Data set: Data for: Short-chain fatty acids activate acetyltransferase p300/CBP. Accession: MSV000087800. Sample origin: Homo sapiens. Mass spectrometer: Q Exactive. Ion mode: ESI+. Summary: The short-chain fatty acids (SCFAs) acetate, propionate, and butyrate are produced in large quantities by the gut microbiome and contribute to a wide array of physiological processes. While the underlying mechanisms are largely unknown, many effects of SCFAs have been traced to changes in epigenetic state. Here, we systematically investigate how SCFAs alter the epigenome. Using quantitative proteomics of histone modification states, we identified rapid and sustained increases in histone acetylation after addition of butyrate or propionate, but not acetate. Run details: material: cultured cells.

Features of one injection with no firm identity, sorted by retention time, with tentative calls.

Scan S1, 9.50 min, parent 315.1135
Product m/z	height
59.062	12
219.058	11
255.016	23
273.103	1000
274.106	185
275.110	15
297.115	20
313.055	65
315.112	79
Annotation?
Tentative formulas, best first: C11H25O6P2+ 0.15; C20H15N2O2+ 0.10. Precursor loses C2H2O to 273.103.

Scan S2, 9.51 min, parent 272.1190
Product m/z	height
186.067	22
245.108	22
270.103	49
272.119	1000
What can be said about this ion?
Best ion formula, uncertain: C18H14N3+.

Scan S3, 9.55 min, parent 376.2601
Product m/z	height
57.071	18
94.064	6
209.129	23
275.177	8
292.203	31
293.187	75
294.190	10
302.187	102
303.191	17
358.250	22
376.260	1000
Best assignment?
[M+H]+ of C21H33N3O3, probably CC(C)(C)C(=O)Nc1cc(NC(=O)C(C)(C)C)cc(NC(=O)C(C)(C)C)c1. Class: Benzene and substituted derivatives. Estimated probability 0.76.
Structure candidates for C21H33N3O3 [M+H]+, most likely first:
- CC(C)(C)C(=O)Nc1cc(NC(=O)C(C)(C)C)cc(NC(=O)C(C)(C)C)c1 76%
- none of these 24%

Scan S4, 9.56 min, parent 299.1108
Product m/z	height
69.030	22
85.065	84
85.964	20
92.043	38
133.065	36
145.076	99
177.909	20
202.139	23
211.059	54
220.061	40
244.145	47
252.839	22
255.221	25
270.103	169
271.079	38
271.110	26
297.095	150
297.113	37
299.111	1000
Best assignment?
The ion is C12H20NaO7+. A better scan would help confirm this.

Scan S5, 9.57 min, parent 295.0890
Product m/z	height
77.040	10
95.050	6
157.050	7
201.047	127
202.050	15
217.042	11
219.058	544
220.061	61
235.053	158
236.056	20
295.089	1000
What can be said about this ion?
[M+H]+ of C18H15O2P, probably O=P(Oc1ccccc1)(c1ccccc1)c1ccccc1. Class: Benzene and substituted derivatives. Estimated probability 0.74.
Structure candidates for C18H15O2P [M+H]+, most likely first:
- O=P(Oc1ccccc1)(c1ccccc1)c1ccccc1 74%
- none of these 26%

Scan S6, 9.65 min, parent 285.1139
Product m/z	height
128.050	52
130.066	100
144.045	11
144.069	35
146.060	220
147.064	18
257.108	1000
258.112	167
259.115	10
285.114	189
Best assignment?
Best ion formula, uncertain: C18H13N4+.

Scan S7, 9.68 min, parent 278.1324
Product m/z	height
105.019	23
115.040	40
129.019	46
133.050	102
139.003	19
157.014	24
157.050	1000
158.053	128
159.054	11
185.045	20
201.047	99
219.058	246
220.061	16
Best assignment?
[M+H]+ of C12H20O7, probably Triethyl citrate, CCOC(=O)CC(O)(CC(=O)OCC)C(=O)OCC. The selected precursor is its M+1 isotope peak. Estimated probability 0.81.

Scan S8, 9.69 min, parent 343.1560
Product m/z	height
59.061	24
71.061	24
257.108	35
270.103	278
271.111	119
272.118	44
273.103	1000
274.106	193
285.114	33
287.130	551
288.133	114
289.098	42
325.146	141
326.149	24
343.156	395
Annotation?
Tentative formulas, best first: C18H25ClN2NaO+ 0.15; C21H19N4O+ 0.10. Precursor loses H2O to 325.146.
